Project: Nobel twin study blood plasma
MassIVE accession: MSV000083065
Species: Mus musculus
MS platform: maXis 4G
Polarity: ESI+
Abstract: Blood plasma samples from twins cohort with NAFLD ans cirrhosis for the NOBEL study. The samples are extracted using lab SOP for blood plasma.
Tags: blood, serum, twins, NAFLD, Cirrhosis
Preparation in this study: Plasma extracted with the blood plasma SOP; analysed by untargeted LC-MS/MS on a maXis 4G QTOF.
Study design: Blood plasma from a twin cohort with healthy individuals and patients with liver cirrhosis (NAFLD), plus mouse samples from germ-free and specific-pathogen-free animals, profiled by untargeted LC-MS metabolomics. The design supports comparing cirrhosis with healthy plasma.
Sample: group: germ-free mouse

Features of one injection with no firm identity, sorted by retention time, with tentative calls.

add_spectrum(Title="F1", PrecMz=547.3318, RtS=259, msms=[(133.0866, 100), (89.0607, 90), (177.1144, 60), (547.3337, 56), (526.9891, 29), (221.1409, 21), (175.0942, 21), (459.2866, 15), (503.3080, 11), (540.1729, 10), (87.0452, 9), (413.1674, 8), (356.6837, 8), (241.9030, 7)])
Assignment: [M+H]+ of C24H50O13, probably dodecaethylene glycol, OCCOCCOCCOCCOCCOCCOCCOCCOCCOCCOCCOCCO. Likely class: Organooxygen compounds. Estimated probability 0.82.
Peaks:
- m/z 87.0452 C4H7O2+
- m/z 89.0607 C4H9O2+ (*CCOCCO)
- m/z 133.0866 C6H13O3+ (*CCOCCOCCO)
- m/z 503.3080 C22H47O12+ (C2H4O lost)
- m/z 547.3337 C24H51O13+ precursor
Candidates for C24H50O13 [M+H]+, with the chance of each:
- 0.82 dodecaethylene glycol, OCCOCCOCCOCCOCCOCCOCCOCCOCCOCCOCCOCCO
- 0.18 other

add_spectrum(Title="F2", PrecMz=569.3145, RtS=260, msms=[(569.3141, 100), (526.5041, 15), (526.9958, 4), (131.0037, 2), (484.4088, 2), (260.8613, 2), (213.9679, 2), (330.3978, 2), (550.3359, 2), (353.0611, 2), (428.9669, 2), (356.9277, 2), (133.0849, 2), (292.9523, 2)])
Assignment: Best ion formula, uncertain: C24H50NaO13+. This ion alone may not settle the call.

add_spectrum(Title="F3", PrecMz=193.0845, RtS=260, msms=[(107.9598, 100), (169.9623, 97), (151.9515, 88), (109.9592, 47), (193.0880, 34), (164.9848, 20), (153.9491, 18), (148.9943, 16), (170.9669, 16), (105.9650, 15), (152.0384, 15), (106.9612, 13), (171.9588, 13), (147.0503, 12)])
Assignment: Reads as inorganic or metal-containing ion. Estimated probability 0.80.

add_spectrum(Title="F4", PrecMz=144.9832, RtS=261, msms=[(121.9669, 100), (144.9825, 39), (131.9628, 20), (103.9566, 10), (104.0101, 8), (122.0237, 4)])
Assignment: Likely chromium adduct ion: CrC2H7NO3+. Estimated probability 0.86.

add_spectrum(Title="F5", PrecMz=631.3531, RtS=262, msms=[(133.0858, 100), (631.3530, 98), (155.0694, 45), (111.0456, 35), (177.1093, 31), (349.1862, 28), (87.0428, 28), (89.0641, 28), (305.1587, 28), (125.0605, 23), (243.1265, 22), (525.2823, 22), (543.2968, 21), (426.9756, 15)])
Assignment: Best ion formula, uncertain: C28H55O15+. This scan alone may not settle the call.

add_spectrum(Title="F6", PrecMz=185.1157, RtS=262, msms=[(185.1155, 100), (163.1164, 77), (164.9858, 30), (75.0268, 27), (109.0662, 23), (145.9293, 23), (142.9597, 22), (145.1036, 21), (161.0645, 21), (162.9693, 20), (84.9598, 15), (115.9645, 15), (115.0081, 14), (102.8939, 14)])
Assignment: No annotation.

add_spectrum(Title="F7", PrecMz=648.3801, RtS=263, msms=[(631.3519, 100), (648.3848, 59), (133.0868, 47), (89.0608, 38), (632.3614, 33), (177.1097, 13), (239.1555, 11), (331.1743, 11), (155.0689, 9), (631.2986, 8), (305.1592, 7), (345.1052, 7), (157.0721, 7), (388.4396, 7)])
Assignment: Best ion formula, uncertain: C28H58NO15+. This scan alone may not settle the call.

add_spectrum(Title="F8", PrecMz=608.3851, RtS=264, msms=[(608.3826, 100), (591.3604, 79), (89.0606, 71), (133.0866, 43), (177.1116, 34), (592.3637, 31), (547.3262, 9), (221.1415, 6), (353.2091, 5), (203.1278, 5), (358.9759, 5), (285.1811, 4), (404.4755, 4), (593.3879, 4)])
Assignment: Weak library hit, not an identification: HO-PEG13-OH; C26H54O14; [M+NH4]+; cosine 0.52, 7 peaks. Precursor loses NH3 to 591.3604.

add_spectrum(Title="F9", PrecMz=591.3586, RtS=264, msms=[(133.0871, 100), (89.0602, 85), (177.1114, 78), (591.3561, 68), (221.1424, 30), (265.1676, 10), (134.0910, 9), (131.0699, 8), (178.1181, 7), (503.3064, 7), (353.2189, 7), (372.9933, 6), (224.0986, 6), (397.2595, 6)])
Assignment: No confident match or formula.

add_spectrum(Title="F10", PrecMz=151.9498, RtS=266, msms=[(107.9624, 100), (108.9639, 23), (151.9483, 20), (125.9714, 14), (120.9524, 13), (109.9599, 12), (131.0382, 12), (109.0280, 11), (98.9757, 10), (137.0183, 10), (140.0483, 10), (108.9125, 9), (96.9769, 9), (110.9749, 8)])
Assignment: Reads as inorganic or metal-containing ion. Estimated probability 0.65.

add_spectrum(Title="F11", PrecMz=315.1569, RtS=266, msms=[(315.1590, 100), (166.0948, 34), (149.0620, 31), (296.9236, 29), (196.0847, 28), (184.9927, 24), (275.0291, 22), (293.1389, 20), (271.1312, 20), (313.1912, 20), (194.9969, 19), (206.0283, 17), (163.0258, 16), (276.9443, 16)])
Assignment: Best ion formula, uncertain: C17H24NaO4+. This ion alone may not settle the call. Much of the strong signal is not assigned to this ion.

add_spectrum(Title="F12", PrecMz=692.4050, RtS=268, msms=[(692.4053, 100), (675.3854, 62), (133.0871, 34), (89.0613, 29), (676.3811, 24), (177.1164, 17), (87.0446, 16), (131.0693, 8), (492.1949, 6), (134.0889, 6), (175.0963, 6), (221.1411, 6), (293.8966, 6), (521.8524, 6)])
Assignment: Ion formula C30H62NO16+; adduct and structure open. This scan alone may not settle the call. Estimated probability 0.92.
Peaks:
- m/z 87.0446 C4H7O2+
- m/z 133.0871 C6H13O3+
- m/z 177.1164 C11H15NO+•
- m/z 492.1949 C17H34NO15+
- m/z 675.3854 C30H59O16+ (NH3 lost)
- m/z 676.3811 C29H58NO16+ (CH4 lost)
- m/z 692.4053 C30H62NO16+ precursor

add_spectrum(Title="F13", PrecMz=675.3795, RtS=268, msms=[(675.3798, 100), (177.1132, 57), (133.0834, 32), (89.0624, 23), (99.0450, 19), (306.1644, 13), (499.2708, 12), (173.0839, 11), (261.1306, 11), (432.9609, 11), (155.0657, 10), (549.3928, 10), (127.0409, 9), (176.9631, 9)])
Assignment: Best ion formula, uncertain: C30H59O16+. This scan alone may not settle the call.

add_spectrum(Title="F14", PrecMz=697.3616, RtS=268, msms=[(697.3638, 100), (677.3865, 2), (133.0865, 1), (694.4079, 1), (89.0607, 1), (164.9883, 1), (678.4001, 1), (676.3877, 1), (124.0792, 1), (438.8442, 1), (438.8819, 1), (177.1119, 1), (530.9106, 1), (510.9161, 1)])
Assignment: Best ion formula, uncertain: C30H58NaO16+. This ion alone may not settle the call.

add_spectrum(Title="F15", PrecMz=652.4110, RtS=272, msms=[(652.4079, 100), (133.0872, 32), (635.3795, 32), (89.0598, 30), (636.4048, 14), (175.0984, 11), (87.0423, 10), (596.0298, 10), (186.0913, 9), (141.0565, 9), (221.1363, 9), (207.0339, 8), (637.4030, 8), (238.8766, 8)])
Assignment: Unknown.

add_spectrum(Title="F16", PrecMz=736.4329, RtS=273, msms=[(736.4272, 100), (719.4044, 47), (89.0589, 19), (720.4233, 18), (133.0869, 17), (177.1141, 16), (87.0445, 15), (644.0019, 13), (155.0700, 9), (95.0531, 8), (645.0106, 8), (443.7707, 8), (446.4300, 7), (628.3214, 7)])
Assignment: Unknown.

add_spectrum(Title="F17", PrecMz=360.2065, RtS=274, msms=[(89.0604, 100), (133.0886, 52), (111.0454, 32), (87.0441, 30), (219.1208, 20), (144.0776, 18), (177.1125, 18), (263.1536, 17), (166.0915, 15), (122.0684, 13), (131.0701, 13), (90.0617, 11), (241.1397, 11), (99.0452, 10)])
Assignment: Not annotated.

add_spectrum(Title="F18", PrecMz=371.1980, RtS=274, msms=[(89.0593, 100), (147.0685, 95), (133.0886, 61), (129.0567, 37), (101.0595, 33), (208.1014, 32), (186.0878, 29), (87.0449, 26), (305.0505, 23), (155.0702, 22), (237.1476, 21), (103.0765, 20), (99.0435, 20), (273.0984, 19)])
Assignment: No annotation.

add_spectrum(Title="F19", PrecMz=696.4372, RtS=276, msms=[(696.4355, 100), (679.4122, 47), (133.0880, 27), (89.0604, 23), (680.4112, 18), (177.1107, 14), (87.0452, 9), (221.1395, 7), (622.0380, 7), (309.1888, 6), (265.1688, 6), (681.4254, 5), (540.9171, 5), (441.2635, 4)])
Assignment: Precursor loses NH3 to 679.4122.

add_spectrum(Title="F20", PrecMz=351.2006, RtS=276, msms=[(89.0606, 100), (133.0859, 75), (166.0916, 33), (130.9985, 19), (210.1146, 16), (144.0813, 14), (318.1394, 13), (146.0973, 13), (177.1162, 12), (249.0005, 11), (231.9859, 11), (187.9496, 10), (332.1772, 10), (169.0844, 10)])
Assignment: Best ion formula, uncertain: C16H31O8+. Estimated probability 0.59.
Peaks:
- m/z 89.0606 C4H9O2+
- m/z 130.9985 C4H3O5+
- m/z 133.0859 C6H13O3+

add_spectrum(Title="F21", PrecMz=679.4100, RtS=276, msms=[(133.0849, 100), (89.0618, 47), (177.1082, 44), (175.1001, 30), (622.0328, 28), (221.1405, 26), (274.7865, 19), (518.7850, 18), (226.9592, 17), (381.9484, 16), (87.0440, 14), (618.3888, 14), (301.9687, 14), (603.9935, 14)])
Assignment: Best ion formula, uncertain: C30H63O16+. This scan alone may not settle the call. Much of the strong signal is not assigned to this ion.

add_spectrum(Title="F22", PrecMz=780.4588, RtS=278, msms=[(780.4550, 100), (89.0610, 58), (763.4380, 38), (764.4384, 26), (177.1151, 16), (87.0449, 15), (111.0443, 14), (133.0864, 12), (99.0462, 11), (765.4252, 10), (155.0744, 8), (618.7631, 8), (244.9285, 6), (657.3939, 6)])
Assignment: Precursor loses NH3 to 763.4380.

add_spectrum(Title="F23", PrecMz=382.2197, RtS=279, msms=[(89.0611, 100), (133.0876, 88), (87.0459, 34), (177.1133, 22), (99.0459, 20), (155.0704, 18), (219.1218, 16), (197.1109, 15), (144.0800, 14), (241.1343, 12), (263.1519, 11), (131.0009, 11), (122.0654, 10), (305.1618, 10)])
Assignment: Best ion formula, uncertain: C18H33NNaO6+. This ion alone may not settle the call. Estimated probability 0.56.
Peaks:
- m/z 89.0611 C4H9O2+
- m/z 144.0800 C8H11NNa+
- m/z 155.0704 C8H11O3+
- m/z 177.1133 C8H17O4+

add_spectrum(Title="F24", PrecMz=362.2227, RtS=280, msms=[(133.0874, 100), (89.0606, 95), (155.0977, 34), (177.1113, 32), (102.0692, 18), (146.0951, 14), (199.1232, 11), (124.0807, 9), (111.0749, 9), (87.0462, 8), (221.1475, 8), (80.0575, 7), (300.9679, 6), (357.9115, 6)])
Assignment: Not annotated.

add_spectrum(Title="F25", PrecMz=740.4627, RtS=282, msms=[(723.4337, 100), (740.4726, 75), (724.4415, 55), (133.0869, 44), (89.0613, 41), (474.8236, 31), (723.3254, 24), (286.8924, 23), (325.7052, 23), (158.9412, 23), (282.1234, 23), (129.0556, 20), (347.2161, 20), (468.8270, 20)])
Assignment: Best ion formula, uncertain: C32H70NO17+. This scan alone may not settle the call. Much of the strong signal is not assigned to this ion.

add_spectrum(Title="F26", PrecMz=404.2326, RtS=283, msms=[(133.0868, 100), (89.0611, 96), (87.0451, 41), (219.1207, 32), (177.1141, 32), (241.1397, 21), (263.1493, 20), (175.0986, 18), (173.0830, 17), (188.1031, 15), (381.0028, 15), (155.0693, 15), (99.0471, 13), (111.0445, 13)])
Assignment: No annotation.

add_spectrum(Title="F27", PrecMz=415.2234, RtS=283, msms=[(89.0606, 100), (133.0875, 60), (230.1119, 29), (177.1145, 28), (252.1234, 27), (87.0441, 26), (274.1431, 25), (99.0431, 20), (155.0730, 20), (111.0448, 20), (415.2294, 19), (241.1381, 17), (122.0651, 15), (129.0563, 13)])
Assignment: Unassigned.

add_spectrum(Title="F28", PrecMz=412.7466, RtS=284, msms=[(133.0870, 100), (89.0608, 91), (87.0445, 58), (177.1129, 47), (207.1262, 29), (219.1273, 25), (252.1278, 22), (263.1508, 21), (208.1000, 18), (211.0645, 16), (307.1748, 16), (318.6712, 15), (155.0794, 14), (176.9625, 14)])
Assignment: No annotation.

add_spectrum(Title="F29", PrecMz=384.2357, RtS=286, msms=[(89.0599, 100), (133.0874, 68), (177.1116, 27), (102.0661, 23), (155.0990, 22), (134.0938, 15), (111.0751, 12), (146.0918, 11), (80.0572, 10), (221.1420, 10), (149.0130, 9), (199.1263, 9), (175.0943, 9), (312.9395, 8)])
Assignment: Unknown.
